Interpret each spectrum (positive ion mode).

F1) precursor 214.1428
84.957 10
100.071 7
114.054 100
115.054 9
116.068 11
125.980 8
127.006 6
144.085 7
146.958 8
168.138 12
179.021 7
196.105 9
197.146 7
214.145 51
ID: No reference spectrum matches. Tentative formulas, best first: C11H20NO3+ (score 0.47, explains 31%). Fragments with one fitting formula: 168.138 C10H18NO+. RT 0.6 min.

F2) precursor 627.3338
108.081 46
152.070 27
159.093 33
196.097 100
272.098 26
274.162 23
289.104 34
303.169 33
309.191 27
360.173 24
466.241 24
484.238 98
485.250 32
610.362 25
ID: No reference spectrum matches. Formula: undetermined. Fragments with one fitting formula: 108.081 C7H10N+. RT 2.7 min.

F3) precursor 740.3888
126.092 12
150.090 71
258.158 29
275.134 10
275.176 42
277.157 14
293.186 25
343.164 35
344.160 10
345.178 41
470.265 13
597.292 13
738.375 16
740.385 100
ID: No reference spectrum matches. Formula: undetermined. Fragments with one fitting formula: 126.092 C7H12NO+. RT 2.9 min.

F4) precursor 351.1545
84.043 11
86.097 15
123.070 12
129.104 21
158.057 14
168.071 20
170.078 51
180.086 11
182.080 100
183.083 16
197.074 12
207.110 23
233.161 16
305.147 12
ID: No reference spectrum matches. Formula: undetermined. Losses from the precursor: CH2O2 to 305.147. Fragments with one fitting formula: 86.097 C5H12N+. RT 2.4 min.

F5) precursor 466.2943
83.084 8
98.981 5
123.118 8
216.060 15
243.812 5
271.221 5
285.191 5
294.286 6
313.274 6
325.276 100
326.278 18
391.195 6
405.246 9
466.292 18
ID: Ion formula probably C22H45NO7P+. RT 4.6 min.

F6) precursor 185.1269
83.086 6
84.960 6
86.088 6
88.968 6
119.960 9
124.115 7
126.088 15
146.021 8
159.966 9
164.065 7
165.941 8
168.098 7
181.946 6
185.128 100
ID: The ion is C9H17N2O2+. A better scan would help confirm this. RT 1.8 min.

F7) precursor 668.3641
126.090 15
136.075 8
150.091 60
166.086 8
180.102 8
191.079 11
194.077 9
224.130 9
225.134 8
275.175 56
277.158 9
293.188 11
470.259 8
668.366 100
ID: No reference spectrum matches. Formula: undetermined. Fragments with one fitting formula: 150.091 C9H12NO+. RT 2.9 min.

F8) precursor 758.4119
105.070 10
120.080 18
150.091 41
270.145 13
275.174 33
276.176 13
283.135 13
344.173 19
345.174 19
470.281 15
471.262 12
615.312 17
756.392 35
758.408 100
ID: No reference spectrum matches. Formula: undetermined. Fragments with one fitting formula: 120.080 C8H10N+, 105.070 C8H9+. RT 3.1 min.

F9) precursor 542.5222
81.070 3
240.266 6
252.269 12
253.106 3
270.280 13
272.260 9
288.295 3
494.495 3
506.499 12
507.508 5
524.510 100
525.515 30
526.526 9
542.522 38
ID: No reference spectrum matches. Formula: undetermined. Losses from the precursor: H2O to 524.510, 2 H2O to 506.499. RT 9.1 min.

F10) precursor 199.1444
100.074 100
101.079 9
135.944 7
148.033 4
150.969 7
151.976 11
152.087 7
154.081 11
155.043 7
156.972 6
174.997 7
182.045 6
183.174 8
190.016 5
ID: Ion formula probably C10H19N2O2+. A better scan would help confirm this. Much of the strong signal is not assigned to this ion. RT 0.6 min.

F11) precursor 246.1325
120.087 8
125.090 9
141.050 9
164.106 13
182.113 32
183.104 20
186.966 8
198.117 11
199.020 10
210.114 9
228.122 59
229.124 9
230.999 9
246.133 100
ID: Ion formula probably C11H20NO5+. RT 1.6 min.

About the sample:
Organism: Homo sapiens
Instrument: maXis
Extract: methanol-water (1:1)
Clinical group: liver cirrhosis
Material: feces
Method: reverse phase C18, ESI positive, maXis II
Project: twin study
